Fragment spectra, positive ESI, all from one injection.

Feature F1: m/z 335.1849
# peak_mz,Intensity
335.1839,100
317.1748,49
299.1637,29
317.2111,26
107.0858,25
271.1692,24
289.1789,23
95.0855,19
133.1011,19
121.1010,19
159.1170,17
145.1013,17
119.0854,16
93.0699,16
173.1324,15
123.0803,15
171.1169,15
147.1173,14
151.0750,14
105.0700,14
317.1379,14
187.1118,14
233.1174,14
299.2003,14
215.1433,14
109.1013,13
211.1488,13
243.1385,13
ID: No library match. Formula: undetermined. Fragments with one fitting formula: 173.1324 C13H17+, 171.1169 C13H15+, 147.1173 C11H15+, 123.0803 C8H11O+, 119.0854 C9H11+, 109.1013 C8H13+, 107.0858 C8H11+, 105.0700 C8H9+, 95.0855 C7H11+, 93.0699 C7H9+. Retention 8.0 min.

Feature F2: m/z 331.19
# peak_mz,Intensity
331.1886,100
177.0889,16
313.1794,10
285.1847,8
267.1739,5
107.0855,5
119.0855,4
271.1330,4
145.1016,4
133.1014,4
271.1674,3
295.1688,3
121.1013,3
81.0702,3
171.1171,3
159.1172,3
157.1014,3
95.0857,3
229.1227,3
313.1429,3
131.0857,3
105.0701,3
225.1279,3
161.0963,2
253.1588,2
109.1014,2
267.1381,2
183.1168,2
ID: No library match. Formula: undetermined. Fragments with one fitting formula: 171.1171 C13H15+, 131.0857 C10H11+, 119.0855 C9H11+, 109.1014 C8H13+, 107.0855 C8H11+, 105.0701 C8H9+, 95.0857 C7H11+, 81.0702 C6H9+. Retention 8.1 min.

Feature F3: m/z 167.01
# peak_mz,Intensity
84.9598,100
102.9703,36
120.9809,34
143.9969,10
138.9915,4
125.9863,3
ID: Reads as calcium adduct ion (CaC3H8N2O2Na+). Estimated probability 0.86. Retention 8.0 min.

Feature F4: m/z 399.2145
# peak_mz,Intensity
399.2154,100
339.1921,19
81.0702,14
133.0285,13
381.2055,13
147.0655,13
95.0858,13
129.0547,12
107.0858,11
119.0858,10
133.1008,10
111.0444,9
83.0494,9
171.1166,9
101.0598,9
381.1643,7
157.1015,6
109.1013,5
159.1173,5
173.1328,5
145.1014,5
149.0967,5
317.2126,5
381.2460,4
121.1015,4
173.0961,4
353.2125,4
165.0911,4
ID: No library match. Formula: undetermined. Fragments with one fitting formula: 173.1328 C13H17+, 171.1166 C13H15+, 149.0967 C10H13O+, 147.0655 C6H11O4+, 129.0547 C6H9O3+, 119.0858 C9H11+, 111.0444 C6H7O2+, 109.1013 C8H13+, 107.0858 C8H11+, 101.0598 C5H9O2+, 95.0858 C7H11+, 83.0494 C5H7O+, 81.0702 C6H9+. Retention 8.1 min.

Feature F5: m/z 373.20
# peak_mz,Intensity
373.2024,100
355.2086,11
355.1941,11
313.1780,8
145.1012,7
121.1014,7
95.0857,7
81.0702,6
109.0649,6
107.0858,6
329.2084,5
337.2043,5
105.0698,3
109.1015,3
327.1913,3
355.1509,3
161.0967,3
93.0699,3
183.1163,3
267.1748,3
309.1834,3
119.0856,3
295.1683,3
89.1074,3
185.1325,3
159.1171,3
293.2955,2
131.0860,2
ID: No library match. Formula: undetermined. Fragments with one fitting formula: 131.0860 C10H11+, 119.0856 C9H11+, 109.1015 C8H13+, 109.0649 C7H9O+, 107.0858 C8H11+, 105.0698 C8H9+, 95.0857 C7H11+, 93.0699 C7H9+, 89.1074 C4H13N2+, 81.0702 C6H9+. Retention 8.2 min.

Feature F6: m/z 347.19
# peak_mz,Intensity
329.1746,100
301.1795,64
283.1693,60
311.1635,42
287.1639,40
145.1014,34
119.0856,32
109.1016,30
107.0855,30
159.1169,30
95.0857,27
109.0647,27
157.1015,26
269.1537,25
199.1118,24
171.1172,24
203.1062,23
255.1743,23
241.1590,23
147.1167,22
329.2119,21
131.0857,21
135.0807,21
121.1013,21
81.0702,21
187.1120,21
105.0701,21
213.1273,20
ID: Reads as calcium adduct ion (CaC16H34NO2Cl+). Estimated probability 0.64. Retention 8.0 min.

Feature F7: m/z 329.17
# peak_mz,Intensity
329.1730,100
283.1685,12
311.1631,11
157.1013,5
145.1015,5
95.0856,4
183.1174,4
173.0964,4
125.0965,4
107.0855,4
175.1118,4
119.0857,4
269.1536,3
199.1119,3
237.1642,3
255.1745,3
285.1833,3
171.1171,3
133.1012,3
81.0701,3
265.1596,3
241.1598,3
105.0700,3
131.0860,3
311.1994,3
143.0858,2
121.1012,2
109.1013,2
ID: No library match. Formula: undetermined. Fragments with one fitting formula: 171.1171 C13H15+, 143.0858 C11H11+, 131.0860 C10H11+, 125.0965 C8H13O+, 119.0857 C9H11+, 109.1013 C8H13+, 107.0855 C8H11+, 105.0700 C8H9+, 95.0856 C7H11+, 81.0701 C6H9+. Retention 8.1 min.

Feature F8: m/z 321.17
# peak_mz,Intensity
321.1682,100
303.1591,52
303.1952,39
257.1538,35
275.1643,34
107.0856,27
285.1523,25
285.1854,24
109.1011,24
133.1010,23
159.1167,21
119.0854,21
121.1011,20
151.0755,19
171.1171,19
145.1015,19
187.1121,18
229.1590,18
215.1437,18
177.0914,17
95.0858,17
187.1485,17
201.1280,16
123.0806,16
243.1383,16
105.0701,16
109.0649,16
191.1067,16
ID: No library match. Formula: undetermined. Fragments with one fitting formula: 171.1171 C13H15+, 123.0806 C8H11O+, 119.0854 C9H11+, 109.1011 C8H13+, 109.0649 C7H9O+, 107.0856 C8H11+, 105.0701 C8H9+, 95.0858 C7H11+. Retention 8.1 min.

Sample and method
Source given for the study: environmental samples
MS platform: Q Exactive
Sample metadata: extract: PPL solid-phase extraction, methanol elution; latitude and longitude as deposited: 34.85 N, 121.53 W; method: C18 reverse phase, positive ESI, Q Exactive; material: seawater dissolved organic matter
Data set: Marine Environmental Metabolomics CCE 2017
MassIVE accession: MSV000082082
